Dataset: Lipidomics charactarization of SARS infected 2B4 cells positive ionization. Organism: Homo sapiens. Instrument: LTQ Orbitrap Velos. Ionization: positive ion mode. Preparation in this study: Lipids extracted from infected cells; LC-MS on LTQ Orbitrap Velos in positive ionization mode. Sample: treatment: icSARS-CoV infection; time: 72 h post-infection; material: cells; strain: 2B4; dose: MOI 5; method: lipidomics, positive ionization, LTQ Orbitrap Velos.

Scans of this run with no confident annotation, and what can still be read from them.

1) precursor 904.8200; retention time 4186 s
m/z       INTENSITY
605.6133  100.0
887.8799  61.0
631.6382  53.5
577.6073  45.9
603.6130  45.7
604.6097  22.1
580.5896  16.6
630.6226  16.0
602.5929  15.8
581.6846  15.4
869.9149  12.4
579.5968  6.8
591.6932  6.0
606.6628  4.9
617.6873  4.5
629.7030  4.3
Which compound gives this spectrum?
Ion formula probably C57H108NO6+. The selected precursor is its M+2 isotope peak.

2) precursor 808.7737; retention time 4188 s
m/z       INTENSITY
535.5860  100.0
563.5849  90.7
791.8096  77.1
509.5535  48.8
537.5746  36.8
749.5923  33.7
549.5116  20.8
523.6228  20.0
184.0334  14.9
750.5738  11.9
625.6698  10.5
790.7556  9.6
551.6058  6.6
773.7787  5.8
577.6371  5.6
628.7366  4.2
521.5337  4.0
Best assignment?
Ion formula probably C51H102NO5+.

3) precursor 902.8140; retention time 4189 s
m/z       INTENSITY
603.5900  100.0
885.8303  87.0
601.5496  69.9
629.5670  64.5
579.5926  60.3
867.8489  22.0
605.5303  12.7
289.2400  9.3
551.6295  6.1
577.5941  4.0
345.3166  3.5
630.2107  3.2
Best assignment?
Ion formula probably C57H108NO6+.

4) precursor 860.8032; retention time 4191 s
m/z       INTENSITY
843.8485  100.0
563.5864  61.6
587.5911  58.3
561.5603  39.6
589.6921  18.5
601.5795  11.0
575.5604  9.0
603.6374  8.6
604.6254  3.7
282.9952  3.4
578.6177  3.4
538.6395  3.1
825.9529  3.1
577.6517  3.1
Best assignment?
Ion formula probably C55H106NO5+. A better scan would help confirm this. Much of the strong signal is not assigned to this ion.

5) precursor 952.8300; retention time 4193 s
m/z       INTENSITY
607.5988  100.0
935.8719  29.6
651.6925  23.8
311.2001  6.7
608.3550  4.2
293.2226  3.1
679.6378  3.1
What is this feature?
The ion is C61H110NO6+. A better scan would help confirm this.

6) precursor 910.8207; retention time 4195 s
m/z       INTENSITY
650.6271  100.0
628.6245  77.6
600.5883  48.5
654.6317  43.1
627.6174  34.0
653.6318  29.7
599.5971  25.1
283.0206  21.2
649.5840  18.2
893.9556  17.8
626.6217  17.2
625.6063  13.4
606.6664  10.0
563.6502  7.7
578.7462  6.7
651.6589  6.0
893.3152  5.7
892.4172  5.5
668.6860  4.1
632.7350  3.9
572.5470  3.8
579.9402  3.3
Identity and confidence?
Ion formula probably C59H108NO5+. A better scan would help confirm this. (p = 0.76).
Annotated peaks: 563.6502 C40H83+; 599.5971 C38H79O4+; 626.6217 C43H80NO+; 628.6245 C39H82NO4+; 654.6317 C45H82O2+•

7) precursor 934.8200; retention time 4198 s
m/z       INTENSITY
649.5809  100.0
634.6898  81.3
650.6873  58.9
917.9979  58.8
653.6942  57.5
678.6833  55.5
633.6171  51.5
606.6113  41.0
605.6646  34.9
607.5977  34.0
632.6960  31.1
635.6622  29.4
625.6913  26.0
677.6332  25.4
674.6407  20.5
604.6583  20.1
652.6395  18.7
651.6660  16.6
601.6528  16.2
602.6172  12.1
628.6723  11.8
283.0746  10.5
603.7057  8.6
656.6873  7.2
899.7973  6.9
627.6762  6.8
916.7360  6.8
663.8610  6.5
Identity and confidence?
Ion formula probably C61H108NO5+.

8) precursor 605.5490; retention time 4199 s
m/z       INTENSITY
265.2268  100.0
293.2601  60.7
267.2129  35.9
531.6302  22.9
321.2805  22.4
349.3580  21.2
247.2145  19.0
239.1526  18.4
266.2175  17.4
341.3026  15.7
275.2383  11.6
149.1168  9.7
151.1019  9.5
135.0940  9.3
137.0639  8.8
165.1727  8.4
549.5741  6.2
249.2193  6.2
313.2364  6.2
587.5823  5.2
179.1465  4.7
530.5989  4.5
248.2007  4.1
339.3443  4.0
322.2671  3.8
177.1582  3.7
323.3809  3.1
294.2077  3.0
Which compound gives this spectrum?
The ion is C39H73O4+. A better scan would help confirm this. Much of the strong signal is not assigned to this ion.

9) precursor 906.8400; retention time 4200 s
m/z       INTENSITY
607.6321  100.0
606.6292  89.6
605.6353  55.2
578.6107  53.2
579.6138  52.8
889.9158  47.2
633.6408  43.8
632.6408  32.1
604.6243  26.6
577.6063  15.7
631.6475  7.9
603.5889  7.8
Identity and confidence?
Ion formula probably C57H110NO6+. The selected precursor is its M+2 isotope peak.

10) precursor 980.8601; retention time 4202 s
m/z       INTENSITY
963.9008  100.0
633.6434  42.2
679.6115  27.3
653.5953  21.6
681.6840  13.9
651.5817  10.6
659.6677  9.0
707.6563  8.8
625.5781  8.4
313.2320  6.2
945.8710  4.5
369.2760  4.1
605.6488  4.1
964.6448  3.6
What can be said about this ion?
Ion formula probably C63H114NO6+. A better scan would help confirm this.

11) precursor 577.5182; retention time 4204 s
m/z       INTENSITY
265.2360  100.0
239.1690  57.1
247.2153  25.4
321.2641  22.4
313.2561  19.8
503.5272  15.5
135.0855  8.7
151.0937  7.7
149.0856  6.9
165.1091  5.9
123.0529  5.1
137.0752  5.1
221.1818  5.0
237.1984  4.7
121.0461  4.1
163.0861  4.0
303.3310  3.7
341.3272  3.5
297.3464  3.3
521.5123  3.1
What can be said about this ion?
The ion is C37H69O4+. A better scan would help confirm this. Much of the strong signal is not assigned to this ion.

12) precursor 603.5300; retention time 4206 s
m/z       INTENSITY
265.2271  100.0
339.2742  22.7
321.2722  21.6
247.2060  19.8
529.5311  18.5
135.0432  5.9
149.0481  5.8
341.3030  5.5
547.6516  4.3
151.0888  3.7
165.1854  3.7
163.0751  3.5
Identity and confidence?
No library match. Formula candidates: C34H71N2O6+ 0.19. Mass differences fit C2H2O3 to 529.5311.

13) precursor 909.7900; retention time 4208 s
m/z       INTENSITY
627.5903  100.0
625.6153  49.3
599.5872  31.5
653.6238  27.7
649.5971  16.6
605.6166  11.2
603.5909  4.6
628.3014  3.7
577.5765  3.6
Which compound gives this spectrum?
Ion C57H106NaO6+, likely [M+Na]+ of C57H106O6; structure open. A better scan would help confirm this. (p = 0.89).
Annotated peaks: 627.5903 C39H79O5+; 653.6238 C45H81O2+

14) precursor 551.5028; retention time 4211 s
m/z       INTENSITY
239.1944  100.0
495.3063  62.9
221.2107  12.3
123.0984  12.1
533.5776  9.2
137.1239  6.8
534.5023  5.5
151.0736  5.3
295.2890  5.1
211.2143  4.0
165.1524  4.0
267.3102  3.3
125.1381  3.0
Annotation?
The ion is C35H67O4+. A better scan would help confirm this.

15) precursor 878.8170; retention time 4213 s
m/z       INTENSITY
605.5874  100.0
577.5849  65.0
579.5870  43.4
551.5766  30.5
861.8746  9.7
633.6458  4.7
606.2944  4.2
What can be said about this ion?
Ion formula probably C55H108NO6+.
Annotated peaks: 551.5766 C37H75O2+; 605.5874 C40H77O3+
